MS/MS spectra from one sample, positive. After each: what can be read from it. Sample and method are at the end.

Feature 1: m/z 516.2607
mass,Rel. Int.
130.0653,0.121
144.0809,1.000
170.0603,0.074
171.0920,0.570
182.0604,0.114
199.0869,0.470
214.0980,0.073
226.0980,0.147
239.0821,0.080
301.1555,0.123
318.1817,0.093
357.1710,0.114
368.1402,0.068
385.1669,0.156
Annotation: Ion formula probably C29H34N5O4+. Elutes at 384 s.
Assigned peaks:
- 130.0653 C9H8N+
- 144.0809 C10H10N+
- 170.0603 C11H8NO+
- 171.0920 C11H11N2+
- 182.0604 C12H8NO+
- 199.0869 C12H11N2O+
- 214.0980 C12H12N3O+
- 226.0980 C13H12N3O+
- 239.0821 C14H11N2O2+
- 301.1555 C17H21N2O3+
- 318.1817 C17H24N3O3+
- 357.1710 C22H21N4O+
- 368.1402 C23H18N3O2+

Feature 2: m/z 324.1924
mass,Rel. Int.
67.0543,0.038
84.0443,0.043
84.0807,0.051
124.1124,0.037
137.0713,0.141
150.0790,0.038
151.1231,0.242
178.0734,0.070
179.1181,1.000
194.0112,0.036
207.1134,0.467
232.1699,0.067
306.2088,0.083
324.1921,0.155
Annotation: C16H26N3O4+; most likely C16H25N3O4 as [M+H]+. No structure assigned. Class: Carboxylic acids and derivatives. Elutes at 387 s.
Assigned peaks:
- 84.0443 C4H6NO+
- 84.0807 C5H10N+
- 137.0713 C7H9N2O+
- 151.1231 C9H15N2+
- 179.1181 C10H15N2O+
- 207.1134 C11H15N2O2+
- 232.1699 C15H22NO+ loss of CH4N2O3
- 324.1921 precursor

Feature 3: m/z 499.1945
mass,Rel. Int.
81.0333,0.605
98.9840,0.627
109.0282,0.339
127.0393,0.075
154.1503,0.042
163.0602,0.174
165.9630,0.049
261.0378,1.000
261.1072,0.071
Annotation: Low-mass fragments fit 163.0602 C6H11O5+, 127.0393 C6H7O3+, 109.0282 C6H5O2+, 81.0333 C5H5O+. Possible markers: 163.0602 (hexose oxonium). No formula scored well. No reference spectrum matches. Elutes at 387 s.

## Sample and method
Organism or sample type: Streptomyces coelicolor
Mass spectrometer: Orbitrap ID-X
Method: Orbitrap ID-X LC-MS/MS
Extract: butanol
Dataset: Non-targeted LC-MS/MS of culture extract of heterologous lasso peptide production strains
